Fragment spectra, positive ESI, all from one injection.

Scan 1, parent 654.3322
57.071 12 "C4H9+"
59.061 2
83.050 11 "C5H7O+"
89.061 2
99.027 5
119.086 2
147.117 22 "C11H15+"
260.994 6
309.280 10 "C20H37O2+"
310.282 11
337.024 26
393.086 19 "C15H23O8P2+"
469.118 4 "C21H27O8P2+"
525.183 9 "C25H35O8P2+"
581.245 17 "C29H43O8P2+"
637.306 100 "C33H51O8P2+"
638.311 21
Result: [M+NH4]+ of C33H50O8P2; best candidate, uncertain: CC(C)(C)c1ccc(OP2(=O)OCC3(CO2)COP(=O)(Oc2ccc(C(C)(C)C)cc2C(C)(C)C)OC3)c(C(C)(C)C)c1. It comes off at 315 s.
Chance of each structure for C33H50O8P2 [M+NH4]+: CC(C)(C)c1ccc(OP2(=O)OCC3(CO2)COP(=O)(Oc2ccc(C(C)(C)C)cc2C(C)(C)C)OC3)c(C(C)(C)C)c1 (0.62); something else (0.38)

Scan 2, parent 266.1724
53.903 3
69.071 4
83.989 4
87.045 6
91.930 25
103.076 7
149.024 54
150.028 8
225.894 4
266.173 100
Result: Ion formula C13H25NNaO3+; adduct and structure open. This ion alone may not settle the call. It comes off at 315 s.

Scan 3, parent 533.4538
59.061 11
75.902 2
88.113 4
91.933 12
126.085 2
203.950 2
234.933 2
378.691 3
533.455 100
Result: Ion formula C32H62NaO4+; adduct and structure open. This ion alone may not settle the call. It comes off at 315 s.

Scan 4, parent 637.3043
57.071 18 "C4H9+"
83.050 18 "C5H7O+"
91.934 16
100.110 3
147.117 19 "C11H15+"
337.024 23
340.681 4
393.088 16 "C15H23O8P2+"
449.153 5 "C19H31O8P2+"
581.240 11 "C29H43O8P2+"
637.305 100 "C33H51O8P2+ (precursor)"
Result: Tentative composition C33H51O8P2+. It comes off at 315 s.

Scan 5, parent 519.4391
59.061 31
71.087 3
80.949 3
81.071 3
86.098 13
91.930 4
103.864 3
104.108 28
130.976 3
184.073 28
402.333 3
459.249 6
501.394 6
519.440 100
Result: By mass alone: 104.108 C5H14NO+, 86.098 C5H12N+, 81.071 C6H9+, 71.087 C5H11+, 59.061 C2H7N2+. It comes off at 315 s.

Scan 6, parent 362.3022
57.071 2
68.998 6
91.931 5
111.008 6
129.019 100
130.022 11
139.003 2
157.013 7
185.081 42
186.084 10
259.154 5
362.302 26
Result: Tentative composition C21H41NNaO2+. This ion alone may not settle the call. It comes off at 316 s.

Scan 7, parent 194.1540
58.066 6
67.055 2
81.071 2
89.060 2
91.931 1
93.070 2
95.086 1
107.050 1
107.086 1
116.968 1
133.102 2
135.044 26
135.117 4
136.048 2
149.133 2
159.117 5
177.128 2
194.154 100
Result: C12H20NO+; most likely C12H19NO as [M+H]+. No structure assigned. It comes off at 318 s.

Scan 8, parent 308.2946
53.942 4
69.070 13 "C5H9+"
72.045 95 "C3H6NO+"
81.071 12 "C6H9+"
83.086 7 "C6H11+"
91.931 23
95.086 8 "C7H11+"
109.102 8 "C8H13+"
114.092 12 "C6H12NO+"
125.059 6
142.123 6 "C8H16NO+"
149.024 24
150.026 8
156.139 8 "C9H18NO+"
308.295 100 "C20H38NO+ (precursor)"
Result: Tentatively the lipid FA 18:2 amide of dimethylamine (C20H37NO, [M+H]+). It comes off at 319 s.

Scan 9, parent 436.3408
50.989 5
57.071 13 "C4H9+"
58.005 5
59.061 12
71.086 14 "C5H11+"
73.029 33 "C3H5O2+"
75.038 5
82.946 6
88.113 11
89.061 26
91.929 10
91.934 12
114.878 6
115.872 6
149.024 100 "C8H5O3+"
243.781 6
279.160 7 "C16H23O4+"
391.339 9
Result: Tentative composition C26H46NO4+. Likely class: Benzene and substituted derivatives. It comes off at 322 s.

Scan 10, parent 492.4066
57.071 3
59.061 10
85.102 13 "C6H13+"
88.113 5
91.933 3
102.128 100
Result: Tentative composition C30H54NO4+. It comes off at 323 s.

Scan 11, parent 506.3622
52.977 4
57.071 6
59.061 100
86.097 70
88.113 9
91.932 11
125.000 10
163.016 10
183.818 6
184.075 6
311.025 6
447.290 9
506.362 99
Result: Tentative composition C26H53NO6P+. A better scan would help confirm this. It comes off at 324 s.

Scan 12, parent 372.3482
57.071 5 "C4H9+"
59.061 5
70.066 23 "C4H8N+"
71.086 8 "C5H11+"
88.076 100 "C4H10NO+"
91.934 12
93.057 6
95.086 8 "C7H11+"
101.060 5 "C5H9O2+"
106.087 23 "C4H12NO2+"
124.121 5
129.055 7 "C6H9O3+"
147.065 8
212.996 6
290.250 7
311.295 40 "C20H39O2+"
353.833 6
372.348 77 "C22H46NO3+ (precursor)"
Result: Tentative composition C22H46NO3+. It comes off at 324 s.
Chance of each structure for C22H45NO3 [M+H]+: N,N-bis(2-hydroxyethyl)octadecanamide, CCCCCCCCCCCCCCCCCC(=O)N(CCO)CCO (0.14); 2-(2-hydroxyethylamino)ethyl octadecanoate, CCCCCCCCCCCCCCCCCC(=O)OCCNCCO (0.04); something else (0.82)

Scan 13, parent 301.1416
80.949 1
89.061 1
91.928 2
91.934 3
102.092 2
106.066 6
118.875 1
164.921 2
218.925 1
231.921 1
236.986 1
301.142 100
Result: By mass alone: 106.066 C7H8N+, 89.061 C4H9O2+. It comes off at 327 s.

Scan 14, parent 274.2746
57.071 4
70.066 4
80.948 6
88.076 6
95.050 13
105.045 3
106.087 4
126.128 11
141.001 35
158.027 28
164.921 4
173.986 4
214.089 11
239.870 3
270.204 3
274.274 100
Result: Ion formula C16H36NO2+; adduct and structure open. It comes off at 328 s.

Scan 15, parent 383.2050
54.967 2
59.050 3 "C3H7O+"
59.061 9
69.071 2 "C5H9+"
80.949 2
81.071 15 "C6H9+"
87.045 4 "C4H7O2+"
91.930 3
95.086 3 "C7H11+"
103.076 16 "C5H11O2+"
107.050 2 "C7H7O+"
109.101 3 "C8H13+"
114.149 2
247.241 2
267.121 2 "C12H20NaO5+"
327.143 4 "C14H24NaO7+"
338.344 2
383.205 100 "C18H32NaO7+ (precursor)"
Result: Likely Tributyl citrate, CCCCOC(=O)CC(O)(CC(=O)OCCCC)C(=O)OCCCC (C18H32O7, [M+Na]+). Likely class: Carboxylic acids and derivatives. This ion alone may not settle the call. It comes off at 329 s.

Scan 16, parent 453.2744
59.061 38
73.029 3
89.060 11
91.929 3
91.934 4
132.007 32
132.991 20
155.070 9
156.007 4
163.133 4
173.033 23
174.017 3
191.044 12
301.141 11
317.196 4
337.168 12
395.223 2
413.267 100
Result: By mass alone: 89.060 C4H9O2+, 59.061 C2H7N2+. It comes off at 331 s.

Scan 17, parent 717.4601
59.062 5 "C2H7N2+"
91.932 15
121.102 4 "C9H13+"
123.149 3
133.989 3
135.081 28 "C9H11O+"
146.186 3
149.097 13 "C10H13O+"
163.149 8 "C12H19+"
184.074 5
191.143 100 "C13H19O+"
267.197 4
303.344 3
Result: Likely Antioxidant TH-1790, Cc1cc(C(C)(C)C)c(O)c(C)c1Cn1c(=O)n(Cc2c(C)cc(C(C)(C)C)c(O)c2C)c(=O)n(Cc2c(C)cc(C(C)(C)C)c(O)c2C)c1=O (C42H57N3O6, [M+NH4]+). It comes off at 332 s.
Chance of each structure for C42H57N3O6 [M+NH4]+: Antioxidant TH-1790, Cc1cc(C(C)(C)C)c(O)c(C)c1Cn1c(=O)n(Cc2c(C)cc(C(C)(C)C)c(O)c2C)c(=O)n(Cc2c(C)cc(C(C)(C)C)c(O)c2C)c1=O (0.81); something else (0.19)

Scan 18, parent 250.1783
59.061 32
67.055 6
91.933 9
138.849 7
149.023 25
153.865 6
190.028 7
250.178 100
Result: Tentative composition C13H25NNaO2+. This ion alone may not settle the call. It comes off at 333 s.

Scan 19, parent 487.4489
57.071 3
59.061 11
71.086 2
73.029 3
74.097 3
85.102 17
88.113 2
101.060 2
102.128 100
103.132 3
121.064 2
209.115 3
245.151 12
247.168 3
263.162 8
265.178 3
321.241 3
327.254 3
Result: By mass alone: 102.128 C6H16N+, 85.102 C6H13+, 59.061 C2H7N2+. It comes off at 334 s.

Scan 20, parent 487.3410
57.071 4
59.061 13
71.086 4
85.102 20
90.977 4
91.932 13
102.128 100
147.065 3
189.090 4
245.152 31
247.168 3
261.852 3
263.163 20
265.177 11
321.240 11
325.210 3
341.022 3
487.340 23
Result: By mass alone: 102.128 C6H16N+, 85.102 C6H13+, 59.061 C2H7N2+. It comes off at 334 s.

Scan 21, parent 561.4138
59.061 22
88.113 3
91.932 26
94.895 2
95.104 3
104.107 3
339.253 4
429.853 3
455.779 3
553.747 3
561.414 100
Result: By mass alone: 104.107 C5H14NO+, 88.113 C5H14N+, 59.061 C2H7N2+. It comes off at 335 s.

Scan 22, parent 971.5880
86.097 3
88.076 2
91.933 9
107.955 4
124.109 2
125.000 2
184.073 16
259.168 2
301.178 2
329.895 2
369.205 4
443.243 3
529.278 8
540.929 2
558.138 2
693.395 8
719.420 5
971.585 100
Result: By mass alone: 88.076 C4H10NO+, 86.097 C5H12N+. It comes off at 335 s.

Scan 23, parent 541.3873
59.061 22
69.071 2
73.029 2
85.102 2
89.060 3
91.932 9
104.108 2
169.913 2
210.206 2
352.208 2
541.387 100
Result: By mass alone: 104.108 C5H14NO+, 89.060 C4H9O2+, 85.102 C6H13+, 73.029 C3H5O2+, 69.071 C5H9+, 59.061 C2H7N2+. It comes off at 336 s.

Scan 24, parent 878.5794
83.050 30 "C5H7O+"
91.933 8
107.050 60 "C7H7O+"
149.060 27 "C9H9O2+"
163.112 100 "C11H15O+"
205.122 15 "C13H17O2+"
219.175 55 "C15H23O+"
415.175 74 "C23H27O7+"
471.239 55 "C27H35O7+"
527.301 57 "C31H43O7+"
528.307 6
563.228 14
619.292 12
637.299 25 "C36H45O10+"
675.352 13
693.367 24 "C40H53O10+"
731.415 15
749.423 6 "C44H61O10+"
Result: C52H80NO10+; most likely C52H76O10 as [M+NH4]+. No structure assigned. Likely class: Benzene and substituted derivatives. It comes off at 336 s.

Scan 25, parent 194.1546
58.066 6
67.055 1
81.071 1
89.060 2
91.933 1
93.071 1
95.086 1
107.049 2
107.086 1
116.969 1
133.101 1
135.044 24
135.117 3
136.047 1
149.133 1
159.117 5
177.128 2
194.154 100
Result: C12H20NO+; most likely C12H19NO as [M+H]+. No structure assigned. It comes off at 338 s.

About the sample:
Source: Homo sapiens
MS platform: Q-Exactive
Preparation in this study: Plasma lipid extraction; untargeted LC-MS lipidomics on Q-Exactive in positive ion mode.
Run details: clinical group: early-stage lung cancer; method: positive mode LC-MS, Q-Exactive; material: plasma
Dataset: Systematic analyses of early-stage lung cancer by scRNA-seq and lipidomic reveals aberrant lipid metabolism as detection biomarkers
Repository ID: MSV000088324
